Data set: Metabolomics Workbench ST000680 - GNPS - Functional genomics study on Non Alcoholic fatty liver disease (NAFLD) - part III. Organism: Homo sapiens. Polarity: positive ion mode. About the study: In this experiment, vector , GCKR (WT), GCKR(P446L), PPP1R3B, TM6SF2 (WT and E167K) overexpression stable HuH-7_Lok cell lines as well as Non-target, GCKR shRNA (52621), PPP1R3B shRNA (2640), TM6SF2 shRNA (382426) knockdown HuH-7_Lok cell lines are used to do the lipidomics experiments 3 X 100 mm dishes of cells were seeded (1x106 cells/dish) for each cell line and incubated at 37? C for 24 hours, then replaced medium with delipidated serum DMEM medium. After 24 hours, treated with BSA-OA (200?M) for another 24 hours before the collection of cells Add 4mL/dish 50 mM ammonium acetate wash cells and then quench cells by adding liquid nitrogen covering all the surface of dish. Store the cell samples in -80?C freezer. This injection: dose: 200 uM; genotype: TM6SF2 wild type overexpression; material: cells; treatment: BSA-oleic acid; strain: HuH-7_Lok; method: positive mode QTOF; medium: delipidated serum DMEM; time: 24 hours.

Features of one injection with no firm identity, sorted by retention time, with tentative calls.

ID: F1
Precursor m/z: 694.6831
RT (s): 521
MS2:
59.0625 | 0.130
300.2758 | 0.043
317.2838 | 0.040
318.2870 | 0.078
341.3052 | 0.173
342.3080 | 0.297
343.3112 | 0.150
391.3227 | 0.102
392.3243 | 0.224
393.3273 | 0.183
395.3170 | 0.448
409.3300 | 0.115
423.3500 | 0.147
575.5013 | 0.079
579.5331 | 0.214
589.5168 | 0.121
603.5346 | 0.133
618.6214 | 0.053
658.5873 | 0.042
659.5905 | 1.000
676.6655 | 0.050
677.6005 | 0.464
Reads as inorganic or metal-containing ion. A better scan would help confirm this. Confidence 0.78.

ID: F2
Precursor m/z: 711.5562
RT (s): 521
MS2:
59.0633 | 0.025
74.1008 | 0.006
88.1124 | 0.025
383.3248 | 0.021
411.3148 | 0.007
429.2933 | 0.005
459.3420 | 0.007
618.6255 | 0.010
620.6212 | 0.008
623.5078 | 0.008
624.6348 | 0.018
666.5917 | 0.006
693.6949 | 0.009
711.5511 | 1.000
Ion formula probably C43H76NaO6+. This ion alone may not settle the call.

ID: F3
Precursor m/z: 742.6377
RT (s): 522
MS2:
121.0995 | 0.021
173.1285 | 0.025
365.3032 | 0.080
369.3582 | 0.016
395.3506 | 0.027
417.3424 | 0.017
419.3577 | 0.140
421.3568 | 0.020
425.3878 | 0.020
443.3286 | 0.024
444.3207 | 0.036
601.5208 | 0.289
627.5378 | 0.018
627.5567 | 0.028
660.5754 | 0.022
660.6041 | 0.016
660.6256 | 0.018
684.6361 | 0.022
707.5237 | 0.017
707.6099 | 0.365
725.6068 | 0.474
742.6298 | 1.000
Ion formula probably C47H84NO5+.
Peaks: 742.6298: C47H84NO5+ precursor | 725.6068: C47H81O5+ (NH3 lost) | 601.5208: C39H69O4+ | 395.3506: C25H47O3+ | 365.3032: C23H41O3+
